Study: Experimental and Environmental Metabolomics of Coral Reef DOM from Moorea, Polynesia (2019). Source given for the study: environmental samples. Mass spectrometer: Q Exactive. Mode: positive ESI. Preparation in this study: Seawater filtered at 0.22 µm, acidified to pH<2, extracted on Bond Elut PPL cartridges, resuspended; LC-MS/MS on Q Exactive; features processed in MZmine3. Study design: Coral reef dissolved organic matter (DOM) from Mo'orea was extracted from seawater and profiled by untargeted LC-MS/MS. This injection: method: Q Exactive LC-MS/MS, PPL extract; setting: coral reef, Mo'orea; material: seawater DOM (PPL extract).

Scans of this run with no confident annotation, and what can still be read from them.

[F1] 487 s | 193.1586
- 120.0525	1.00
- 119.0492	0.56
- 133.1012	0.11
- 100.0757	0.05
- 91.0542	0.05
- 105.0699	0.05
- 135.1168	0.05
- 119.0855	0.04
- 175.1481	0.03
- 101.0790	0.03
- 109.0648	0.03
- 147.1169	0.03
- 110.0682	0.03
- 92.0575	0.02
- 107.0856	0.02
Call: Composition C13H21O+; not identified further. Some main peaks are unassigned, so the spectrum may be mixed.

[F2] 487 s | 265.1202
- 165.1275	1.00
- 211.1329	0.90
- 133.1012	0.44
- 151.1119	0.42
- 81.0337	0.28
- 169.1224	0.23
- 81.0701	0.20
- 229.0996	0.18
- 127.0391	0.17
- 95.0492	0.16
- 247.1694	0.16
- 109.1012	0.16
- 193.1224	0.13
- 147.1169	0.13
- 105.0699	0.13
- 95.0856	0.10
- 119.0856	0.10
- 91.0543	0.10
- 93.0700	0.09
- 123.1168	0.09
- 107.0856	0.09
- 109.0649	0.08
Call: Losses from the precursor: 2 H2O to 229.0996. Low-mass fragments fit 169.1224 C10H17O2+, 165.1275 C11H17O+, 151.1119 C10H15O+, 147.1169 C11H15+, 133.1012 C10H13+, 127.0391 C6H7O3+, 123.1168 C9H15+, 119.0856 C9H11+, 109.1012 C8H13+, 109.0649 C7H9O+, 107.0856 C8H11+, 105.0699 C8H9+, 95.0856 C7H11+, 95.0492 C6H7O+, 93.0700 C7H9+, 91.0543 C7H7+, 81.0701 C6H9+, 81.0337 C5H5O+. No formula scored well. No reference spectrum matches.

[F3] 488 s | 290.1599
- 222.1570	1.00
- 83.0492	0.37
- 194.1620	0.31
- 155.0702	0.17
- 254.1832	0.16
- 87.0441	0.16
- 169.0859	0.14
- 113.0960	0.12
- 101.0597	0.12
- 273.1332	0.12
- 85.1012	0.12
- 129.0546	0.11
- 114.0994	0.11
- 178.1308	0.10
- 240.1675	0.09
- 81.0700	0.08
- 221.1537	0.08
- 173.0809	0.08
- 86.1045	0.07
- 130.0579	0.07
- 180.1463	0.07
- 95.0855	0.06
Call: Ion C13H24NO6+, likely [M+NH4]+ of C13H20O6; structure open. Some main peaks are unassigned, so the spectrum may be mixed.

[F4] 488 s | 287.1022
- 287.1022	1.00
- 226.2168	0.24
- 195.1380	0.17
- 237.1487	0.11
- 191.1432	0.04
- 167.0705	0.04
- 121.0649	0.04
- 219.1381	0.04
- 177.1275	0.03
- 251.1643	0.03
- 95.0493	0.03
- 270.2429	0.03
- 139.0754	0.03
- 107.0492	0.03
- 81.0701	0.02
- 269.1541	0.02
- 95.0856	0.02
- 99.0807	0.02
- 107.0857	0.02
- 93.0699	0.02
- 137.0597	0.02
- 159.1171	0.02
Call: Low-mass fragments fit 167.0705 C9H11O3+, 139.0754 C8H11O2+, 137.0597 C8H9O2+, 121.0649 C8H9O+, 107.0857 C8H11+, 107.0492 C7H7O+, 99.0807 C6H11O+, 95.0856 C7H11+, 95.0493 C6H7O+, 93.0699 C7H9+, 81.0701 C6H9+. No formula scored well. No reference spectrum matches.

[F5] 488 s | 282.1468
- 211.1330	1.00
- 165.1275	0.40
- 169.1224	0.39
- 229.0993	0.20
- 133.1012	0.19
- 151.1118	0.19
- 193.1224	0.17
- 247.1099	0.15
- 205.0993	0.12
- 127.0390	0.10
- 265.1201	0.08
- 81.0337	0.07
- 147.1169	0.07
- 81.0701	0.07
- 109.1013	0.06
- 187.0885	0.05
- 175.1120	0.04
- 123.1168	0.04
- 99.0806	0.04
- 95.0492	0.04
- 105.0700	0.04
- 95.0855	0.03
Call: Losses from the precursor: H2O + NH3 to 247.1099. Ranked ion formulas (unconfirmed): C11H25NO5P+ (score 0.75, explains 100%). Top candidate: [M+H]+ of C11H24NO5P. If C11H25NO5P+: assigned ions: 265.1201 C11H22O5P+, 247.1099 C11H20O4P+, 229.0993 C11H18O3P+, 205.0993 C9H18O3P+, 169.1224 C10H17O2+, 151.1118 C10H15O+, 147.1169 C11H15+, 133.1012 C10H13+, 123.1168 C9H15+, 109.1013 C8H13+, 99.0806 C6H11O+, 81.0701 C6H9+, 81.0337 C5H5O+. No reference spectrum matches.

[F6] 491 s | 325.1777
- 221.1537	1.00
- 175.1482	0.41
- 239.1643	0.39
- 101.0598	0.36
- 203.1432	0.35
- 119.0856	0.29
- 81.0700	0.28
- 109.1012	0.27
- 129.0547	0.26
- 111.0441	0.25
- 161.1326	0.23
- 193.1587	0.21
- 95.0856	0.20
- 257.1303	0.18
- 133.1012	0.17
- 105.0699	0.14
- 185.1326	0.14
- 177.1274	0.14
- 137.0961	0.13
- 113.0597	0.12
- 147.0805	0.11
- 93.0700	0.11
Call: Ranked ion formulas (unconfirmed): C14H30O6P+ (score 0.51, explains 90%); C19H26NaO3+ (score 0.18, explains 100%). Top candidate: [M+H]+ of C14H29O6P. If C14H30O6P+: fragment formulas: 257.1303 C13H22O3P+, 239.1643 C14H23O3+, 221.1537 C14H21O2+, 193.1587 C13H21O+, 177.1274 C12H17O+, 175.1482 C13H19+, 161.1326 C12H17+, 147.0805 C10H11O+, 137.0961 C9H13O+, 133.1012 C10H13+, 129.0547 C6H9O3+, 119.0856 C9H11+, 113.0597 C6H9O2+, 111.0441 C6H7O2+, 109.1012 C8H13+, 105.0699 C8H9+, 101.0598 C5H9O2+, 95.0856 C7H11+, 93.0700 C7H9+, 81.0700 C6H9+. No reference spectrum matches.

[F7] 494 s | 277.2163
- 277.2163	1.00 [C18H29O2+ precursor]
- 173.9590	0.81
- 172.9557	0.55
- 93.0700	0.40 [C7H9+ (loss of C11H20O2)]
- 107.0856	0.39 [C8H11+ (loss of C10H18O2)]
- 81.0701	0.37 [C6H9+ (loss of C12H20O2)]
- 121.1014	0.37 [C9H13+ (loss of C9H16O2)]
- 95.0856	0.36 [C7H11+ (loss of C11H18O2)]
- 259.1693	0.31
- 119.0857	0.31 [C9H11+ (loss of C9H18O2)]
- 135.1168	0.30 [C10H15+ (loss of C8H14O2)]
- 159.0918	0.30
- 231.1382	0.28
- 163.1120	0.27 [C11H15O+ (loss of C7H14O)]
- 147.1170	0.26 [C11H15+ (loss of C7H14O2)]
- 133.1012	0.25 [C10H13+ (loss of C8H16O2)]
- 171.1170	0.24
- 157.0500	0.23
- 105.0699	0.22 [C8H9+ (loss of C10H20O2)]
- 145.1013	0.22 [C11H13+ (loss of C7H16O2)]
- 91.0543	0.22 [C7H7+ (loss of C11H22O2)]
- 159.1169	0.21 [C12H15+ (loss of C6H14O2)]
Call: Composition C18H29O2+; not identified further.

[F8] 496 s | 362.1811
- 155.0704	1.00 [C8H11O3+]
- 345.1547	0.24 [C16H25O8+ (loss of NH3)]
- 259.1178	0.21 [C12H19O6+ (loss of C4H9NO2)]
- 87.0442	0.18 [C4H7O2+]
- 173.0810	0.11 [C8H13O4+ (loss of C8H15NO4)]
- 241.1072	0.10 [C12H17O5+ (loss of C4H11NO3)]
Call: [M+NH4]+ of C16H24O8; best candidate, uncertain: CC1CC(=O)OC(C)CC(=O)OC(C)CC(=O)OC(C)CC(=O)O1.
Structure candidates for C16H24O8 [M+NH4]+, most likely first: CC1CC(=O)OC(C)CC(=O)OC(C)CC(=O)OC(C)CC(=O)O1: 60%; other: 40%

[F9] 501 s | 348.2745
- 295.2268	1.00 [C18H31O3+ (loss of 2 H2O + NH3)]
- 277.2162	0.45 [C18H29O2+ (loss of H9NO3)]
- 185.1172	0.30 [C10H17O3+ (loss of C8H21NO2)]
- 113.0960	0.25 [C7H13O+]
- 85.1012	0.21 [C6H13+]
- 95.0855	0.16 [C7H11+]
- 139.1117	0.16 [C9H15O+]
- 121.1011	0.14 [C9H13+]
- 165.1274	0.13 [C11H17O+ (loss of C7H21NO4)]
- 189.1120	0.12 [C9H17O4+ (loss of C9H21NO)]
- 81.0700	0.11 [C6H9+]
- 125.0961	0.10 [C8H13O+]
- 147.1168	0.09 [C11H15+]
- 211.1327	0.08
- 141.1273	0.08 [C9H17O+]
- 107.0855	0.08 [C8H11+]
- 93.0699	0.08 [C7H9+]
- 97.1012	0.08 [C7H13+]
- 183.1379	0.07 [C11H19O2+ (loss of C7H19NO3)]
- 155.1066	0.07 [C9H15O2+ (loss of C9H23NO3)]
- 149.0961	0.07 [C10H13O+ (loss of C8H25NO4)]
- 167.1066	0.07 [C10H15O2+ (loss of C8H23NO3)]
Call: A weak lead: FA 18:1;O3, C18H34O5, [M+NH4]+.

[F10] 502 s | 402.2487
- 207.1017	1.00 [C12H15O3+ (loss of C8H21NO4)]
- 177.1275	0.74 [C12H17O+]
- 121.0648	0.68 [C8H9O+]
- 87.0442	0.54 [C4H7O2+]
- 163.0755	0.46 [C10H11O2+]
- 85.0286	0.42 [C4H5O2+]
- 111.0441	0.40 [C6H7O2+]
- 263.1644	0.38
- 187.0755	0.31 [C12H11O2+]
- 213.0757	0.27 [C10H13O5+ (loss of C10H23NO2)]
- 129.0547	0.25 [C6H9O3+]
- 231.0863	0.20 [C10H15O6+ (loss of C10H21NO)]
- 225.1121	0.13 [C12H17O4+ (loss of C8H19NO3)]
- 147.0652	0.13 [C6H11O4+]
- 101.0598	0.11 [C5H9O2+]
- 219.1380	0.11 [C14H19O2+ (loss of C6H17NO5)]
- 293.1384	0.07
- 138.0550	0.07
- 144.1021	0.06
- 249.1125	0.06
- 145.0647	0.05 [C10H9O+]
- 83.0494	0.05 [C5H7O+]
Call: Ion C20H36NO7+, likely [M+NH4]+ of C20H32O7; structure open.

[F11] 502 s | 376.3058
- 295.2273	1.00 [C18H31O3+ (loss of C2H11NO2)]
- 165.0911	0.88 [C10H13O2+]
- 359.1849	0.52
- 341.1756	0.47
- 107.0856	0.42 [C8H11+]
- 81.0702	0.35 [C6H9+]
- 277.2162	0.34 [C18H29O2+ (loss of C2H13NO3)]
- 121.1012	0.33 [C9H13+]
- 95.0856	0.33 [C7H11+]
- 93.0700	0.29 [C7H9+]
- 123.0805	0.28 [C8H11O+]
- 109.1013	0.28 [C8H13+]
- 135.0807	0.27 [C9H11O+]
- 121.0649	0.27 [C8H9O+]
- 137.0959	0.27 [C9H13O+]
- 109.0648	0.27 [C7H9O+]
- 185.1172	0.26 [C10H17O3+ (loss of C10H25NO2)]
- 113.0961	0.26 [C7H13O+]
- 119.0856	0.26 [C9H11+]
- 313.1805	0.26
- 171.1171	0.25 [C13H15+]
- 95.0490	0.24 [C6H7O+]
Call: Best ion formula, uncertain: C20H42NO5+.

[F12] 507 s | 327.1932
- 103.0755	1.00 [C5H11O2+]
- 215.0681	0.28 [C11H12NaO3+ (loss of C8H16)]
- 263.1644	0.10 [C16H23O3+ (loss of C3H5Na)]
- 185.0270	0.07
- 107.0492	0.05 [C7H7O+]
- 81.0701	0.05 [C6H9+]
- 235.0963	0.05
- 107.0855	0.05 [C8H11+]
- 253.1065	0.05
- 95.0857	0.05 [C7H11+]
- 109.1013	0.05 [C8H13+]
- 309.1522	0.05
- 291.1967	0.04 [C18H27O3+ (loss of CHNa)]
- 123.0805	0.04 [C8H11O+]
- 121.0649	0.04
- 147.0807	0.04
- 119.0857	0.04
- 93.0700	0.03
- 105.0701	0.03
- 109.0649	0.03
- 221.1524	0.03
- 165.0913	0.03
Call: Best ion formula, uncertain: C19H28NaO3+. Another ion of the same compound would help confirm this.

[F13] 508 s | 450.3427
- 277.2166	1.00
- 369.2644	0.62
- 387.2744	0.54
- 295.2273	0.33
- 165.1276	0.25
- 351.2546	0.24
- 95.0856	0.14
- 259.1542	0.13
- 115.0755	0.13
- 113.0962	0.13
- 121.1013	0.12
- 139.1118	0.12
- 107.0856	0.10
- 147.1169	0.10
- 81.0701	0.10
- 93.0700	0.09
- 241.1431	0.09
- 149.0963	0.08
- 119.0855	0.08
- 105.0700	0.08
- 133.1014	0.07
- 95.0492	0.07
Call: Low-mass fragments fit 165.1276 C11H17O+, 149.0963 C10H13O+, 147.1169 C11H15+, 139.1118 C9H15O+, 133.1014 C10H13+, 121.1013 C9H13+, 119.0855 C9H11+, 115.0755 C6H11O2+, 113.0962 C7H13O+, 107.0856 C8H11+, 105.0700 C8H9+, 95.0856 C7H11+, 95.0492 C6H7O+, 93.0700 C7H9+, 81.0701 C6H9+. Ranked ion formulas (unconfirmed): C23H48NO7+ (score 0.21, explains 72%). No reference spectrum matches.

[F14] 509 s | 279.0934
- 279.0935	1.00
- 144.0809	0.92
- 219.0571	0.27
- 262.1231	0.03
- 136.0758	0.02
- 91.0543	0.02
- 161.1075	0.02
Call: Best ion formula, uncertain: C18H16OP+. Some main peaks are unassigned, so the spectrum may be mixed.

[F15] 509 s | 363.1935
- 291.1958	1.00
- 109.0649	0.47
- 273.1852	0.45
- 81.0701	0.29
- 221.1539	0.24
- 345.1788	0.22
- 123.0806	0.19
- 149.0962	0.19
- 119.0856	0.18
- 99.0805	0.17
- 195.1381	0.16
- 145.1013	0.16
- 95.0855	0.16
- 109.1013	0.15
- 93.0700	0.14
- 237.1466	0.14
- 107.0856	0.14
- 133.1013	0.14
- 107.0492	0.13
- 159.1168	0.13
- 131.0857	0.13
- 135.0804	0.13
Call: Low-mass fragments fit 159.1168 C12H15+, 149.0962 C10H13O+, 145.1013 C11H13+, 135.0804 C9H11O+, 133.1013 C10H13+, 131.0857 C10H11+, 123.0806 C8H11O+, 119.0856 C9H11+, 109.1013 C8H13+, 109.0649 C7H9O+, 107.0856 C8H11+, 107.0492 C7H7O+, 99.0805 C6H11O+, 95.0855 C7H11+, 93.0700 C7H9+, 81.0701 C6H9+. Ranked ion formulas (unconfirmed): C22H28NaO3+ (score 0.10, explains 95%). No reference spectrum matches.

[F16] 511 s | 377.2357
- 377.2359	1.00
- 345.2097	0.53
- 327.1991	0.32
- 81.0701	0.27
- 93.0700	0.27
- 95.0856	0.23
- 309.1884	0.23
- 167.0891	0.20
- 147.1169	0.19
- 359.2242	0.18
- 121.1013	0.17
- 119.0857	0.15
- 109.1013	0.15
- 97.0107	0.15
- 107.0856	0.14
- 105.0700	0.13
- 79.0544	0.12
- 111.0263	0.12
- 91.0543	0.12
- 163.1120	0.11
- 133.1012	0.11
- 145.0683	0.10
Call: Losses from the precursor: H2O to 359.2242, CH4O to 345.2097. Ranked ion formulas (unconfirmed): C19H37O5S+ (score 0.61, explains 95%). Top candidate: [M+H]+ of C19H36O5S. If C19H37O5S+: main product ions: 345.2097 C18H33O4S+, 327.1991 C18H31O3S+, 309.1884 C18H29O2S+, 167.0891 C10H15S+, 163.1120 C11H15O+, 147.1169 C11H15+, 145.0683 C7H13OS+, 133.1012 C10H13+, 121.1013 C9H13+, 119.0857 C9H11+, 111.0263 C6H7S+, 109.1013 C8H13+, 107.0856 C8H11+, 105.0700 C8H9+, 97.0107 C5H5S+, 95.0856 C7H11+, 93.0700 C7H9+, 91.0543 C7H7+, 81.0701 C6H9+, 79.0544 C6H7+. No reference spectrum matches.

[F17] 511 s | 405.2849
- 277.2165	1.00 [C18H29O2+ (loss of C3H12O5)]
- 165.1275	0.30 [C11H17O+]
- 295.2270	0.27 [C18H31O3+ (loss of C3H10O4)]
- 369.2639	0.24 [C21H37O5+ (loss of 2 H2O)]
- 95.0856	0.23 [C7H11+]
- 113.0961	0.18 [C7H13O+]
- 121.1012	0.17 [C9H13+]
- 85.1013	0.15 [C6H13+]
- 351.2535	0.14 [C21H35O4+ (loss of 3 H2O)]
- 81.0701	0.14 [C6H9+]
- 139.1118	0.14 [C9H15O+]
- 147.1169	0.13 [C11H15+]
- 93.0700	0.12 [C7H9+]
- 259.1543	0.11 [C13H23O5+ (loss of C8H18O2)]
- 107.0856	0.10 [C8H11+]
- 387.2744	0.09 [C21H39O6+ (loss of H2O)]
- 241.1435	0.09
- 259.2057	0.08 [C18H27O+ (loss of C3H14O6)]
- 183.1380	0.08 [C11H19O2+]
- 95.0492	0.08 [C6H7O+]
- 185.1172	0.08 [C10H17O3+]
- 149.0963	0.08 [C10H13O+]
Call: A weak lead: MG 18:1;O3, C21H40O7, [M+H]+.

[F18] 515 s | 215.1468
- 215.1465	1.00 [C12H23OS+ precursor]
- 109.1013	0.18 [C8H13+ (loss of C4H10OS)]
- 95.0856	0.16 [C7H11+ (loss of C5H12OS)]
- 81.0701	0.09 [C6H9+ (loss of C6H14OS)]
- 83.0857	0.08 [C6H11+ (loss of C6H12OS)]
- 77.0058	0.08 [C2H5OS+ (loss of C10H18)]
- 165.1639	0.07 [C12H21+ (loss of H2OS)]
- 97.1013	0.05 [C7H13+ (loss of C5H10OS)]
- 151.0754	0.05
- 123.1168	0.05 [C9H15+ (loss of C3H8OS)]
- 142.0042	0.04
- 91.0213	0.03 [C3H7OS+ (loss of C9H16)]
- 123.0806	0.03 [C8H11O+ (loss of C4H12S)]
- 141.0005	0.03
- 119.0527	0.02 [C5H11OS+ (loss of C7H12)]
- 95.0492	0.02 [C6H7O+ (loss of C6H16S)]
- 105.0371	0.02 [C4H9OS+ (loss of C8H14)]
- 159.0307	0.02
- 107.0857	0.02 [C8H11+ (loss of C4H12OS)]
- 173.0966	0.02
- 96.0525	0.02
- 93.0700	0.02 [C7H9+ (loss of C5H14OS)]
Call: Ion C12H23OS+, likely [M+H]+ of C12H22OS; structure open.

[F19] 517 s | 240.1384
- 105.0699	1.00 [C8H9+ (loss of C8H9NO)]
- 122.0965	0.60 [C8H12N+ (loss of C8H6O)]
- 95.0856	0.22 [C7H11+ (loss of C9H7NO)]
- 91.0543	0.21 [C7H7+ (loss of C9H11NO)]
- 81.0701	0.10 [C6H9+ (loss of C10H9NO)]
- 109.1013	0.09 [C8H13+ (loss of C8H5NO)]
- 121.1012	0.06 [C9H13+ (loss of C7H5NO)]
- 187.1481	0.05
- 223.1696	0.04
- 183.1745	0.04
- 83.0857	0.04
- 158.1903	0.03
- 107.0855	0.03
- 222.1571	0.03
- 93.0700	0.03
- 79.0545	0.03
- 135.1169	0.02
- 97.1013	0.02
- 119.0857	0.02
Call: [M+H]+ of C16H17NO; best candidate, uncertain: 2-phenyl-N-(2-phenylethyl)acetamide, O=C(Cc1ccccc1)NCCc1ccccc1. Likely class: Benzene and substituted derivatives.
Structure candidates for C16H17NO [M+H]+, most likely first: 2-phenyl-N-(2-phenylethyl)acetamide, O=C(Cc1ccccc1)NCCc1ccccc1: 69%; other: 31%

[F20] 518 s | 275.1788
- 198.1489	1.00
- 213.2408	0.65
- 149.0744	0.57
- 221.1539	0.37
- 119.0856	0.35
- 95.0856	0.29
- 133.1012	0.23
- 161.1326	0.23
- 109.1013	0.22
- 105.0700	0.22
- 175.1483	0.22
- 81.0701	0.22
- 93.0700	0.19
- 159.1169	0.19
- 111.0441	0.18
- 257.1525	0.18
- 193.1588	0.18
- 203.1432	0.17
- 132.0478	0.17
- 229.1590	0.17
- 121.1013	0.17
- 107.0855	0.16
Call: Low-mass fragments fit 161.1326 C12H17+, 159.1169 C12H15+, 133.1012 C10H13+, 121.1013 C9H13+, 119.0856 C9H11+, 109.1013 C8H13+, 107.0855 C8H11+, 105.0700 C8H9+, 95.0856 C7H11+, 93.0700 C7H9+, 81.0701 C6H9+. No formula scored well. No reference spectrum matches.

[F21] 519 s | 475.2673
- 103.0754	1.00 [C5H11O2+]
- 89.0598	0.81 [C4H9O2+]
- 145.1224	0.46 [C8H17O2+]
- 131.1067	0.34 [C7H15O2+]
- 345.1682	0.14 [C13H30O8P+ (loss of C7H14O2)]
- 201.0524	0.08 [C5H14O6P+]
- 81.0701	0.08 [C6H9+]
- 107.0856	0.07 [C8H11+]
- 109.1010	0.07 [C8H13+]
- 95.0855	0.07 [C7H11+]
- 243.0985	0.07 [C8H20O6P+]
- 93.0700	0.06 [C7H9+]
- 133.1016	0.05 [C10H13+]
- 121.1013	0.05 [C9H13+]
- 135.0809	0.05 [C9H11O+]
- 109.0648	0.05 [C7H9O+]
- 123.0803	0.05 [C8H11O+]
- 119.0857	0.04 [C9H11+]
- 131.0858	0.04 [C10H11+]
- 95.0492	0.04 [C6H7O+]
- 105.0698	0.04
- 137.0962	0.04
Call: Ion C20H44O10P+, likely [M+H]+ of C20H43O10P; structure open. A better scan would help confirm this.

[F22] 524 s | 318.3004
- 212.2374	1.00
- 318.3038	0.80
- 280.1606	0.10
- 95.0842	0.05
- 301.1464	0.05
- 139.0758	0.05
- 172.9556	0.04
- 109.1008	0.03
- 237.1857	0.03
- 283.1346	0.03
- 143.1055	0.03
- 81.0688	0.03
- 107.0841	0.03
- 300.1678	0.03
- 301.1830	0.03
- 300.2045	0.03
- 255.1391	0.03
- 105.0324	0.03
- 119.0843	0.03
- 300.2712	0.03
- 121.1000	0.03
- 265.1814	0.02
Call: Ranked ion formulas (unconfirmed): C18H40NO3+ (score 0.21, explains 30%). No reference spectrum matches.
